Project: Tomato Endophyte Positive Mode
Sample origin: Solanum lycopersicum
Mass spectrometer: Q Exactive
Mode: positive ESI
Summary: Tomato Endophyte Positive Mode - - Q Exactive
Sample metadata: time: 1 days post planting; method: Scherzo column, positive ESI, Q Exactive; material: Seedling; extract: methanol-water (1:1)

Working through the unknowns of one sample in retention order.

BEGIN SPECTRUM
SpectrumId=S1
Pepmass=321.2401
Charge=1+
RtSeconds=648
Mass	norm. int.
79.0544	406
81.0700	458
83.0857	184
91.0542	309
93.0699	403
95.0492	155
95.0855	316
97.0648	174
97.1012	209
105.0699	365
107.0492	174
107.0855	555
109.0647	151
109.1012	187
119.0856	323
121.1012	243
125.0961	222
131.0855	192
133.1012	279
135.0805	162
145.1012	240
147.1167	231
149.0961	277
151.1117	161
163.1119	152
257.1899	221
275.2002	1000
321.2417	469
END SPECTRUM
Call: Fragments: 275.2002 C18H27O2+, 107.0855 C8H11+. Tentatively the lipid FA 18:4;O ethyl ester (C20H32O3, [M+H]+). Estimated probability 0.69.

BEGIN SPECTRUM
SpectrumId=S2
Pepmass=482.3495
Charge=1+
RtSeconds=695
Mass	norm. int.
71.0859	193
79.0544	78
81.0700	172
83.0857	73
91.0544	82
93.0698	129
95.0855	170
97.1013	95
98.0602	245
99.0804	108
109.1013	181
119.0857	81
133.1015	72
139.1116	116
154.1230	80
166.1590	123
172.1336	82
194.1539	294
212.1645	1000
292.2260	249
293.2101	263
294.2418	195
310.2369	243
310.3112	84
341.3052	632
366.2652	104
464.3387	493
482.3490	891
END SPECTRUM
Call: Mass differences fit H2O to 464.3387. Ranked ion formulas (unconfirmed): C27H48NO6+ (score 0.80, explains 100%). The first would be C27H47NO6 as [M+H]+. If C27H48NO6+: fragments: 464.3387 C27H46NO5+, 341.3052 C21H41O3+, 212.1645 C12H22NO2+.

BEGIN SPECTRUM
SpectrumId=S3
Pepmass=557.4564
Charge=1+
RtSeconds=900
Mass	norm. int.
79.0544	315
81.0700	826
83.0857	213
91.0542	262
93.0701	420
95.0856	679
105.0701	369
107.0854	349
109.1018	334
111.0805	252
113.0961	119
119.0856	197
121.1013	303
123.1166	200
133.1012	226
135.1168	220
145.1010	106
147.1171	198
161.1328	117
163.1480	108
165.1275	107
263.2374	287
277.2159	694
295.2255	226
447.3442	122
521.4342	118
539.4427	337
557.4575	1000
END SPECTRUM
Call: Mass differences fit 2 H2O to 521.4342. Ion formula C36H61O4+; adduct and structure open. A better scan would help confirm this. Estimated probability 0.94.

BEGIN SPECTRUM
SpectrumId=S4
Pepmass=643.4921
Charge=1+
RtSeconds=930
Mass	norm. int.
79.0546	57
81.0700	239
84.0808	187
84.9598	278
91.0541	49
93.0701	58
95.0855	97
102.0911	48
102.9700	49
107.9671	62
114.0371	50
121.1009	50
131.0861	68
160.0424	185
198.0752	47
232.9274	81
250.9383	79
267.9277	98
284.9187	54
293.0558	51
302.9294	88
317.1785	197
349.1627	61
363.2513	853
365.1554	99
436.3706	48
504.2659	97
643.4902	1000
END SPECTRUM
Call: Low-mass fragments fit 95.0855 C7H11+, 84.0808 C5H10N+, 81.0700 C6H9+. Often a marker: 84.0808 (lysine or pipecolate immonium); isomers are possible.

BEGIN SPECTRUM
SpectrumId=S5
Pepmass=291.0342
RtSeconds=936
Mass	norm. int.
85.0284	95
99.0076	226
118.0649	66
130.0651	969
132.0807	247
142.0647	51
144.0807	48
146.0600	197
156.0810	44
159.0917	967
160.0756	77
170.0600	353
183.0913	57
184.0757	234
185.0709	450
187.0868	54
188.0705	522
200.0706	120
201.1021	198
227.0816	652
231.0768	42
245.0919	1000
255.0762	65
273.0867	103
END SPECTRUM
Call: Low-mass fragments fit 99.0076 C4H3O3+, 85.0284 C4H5O2+.
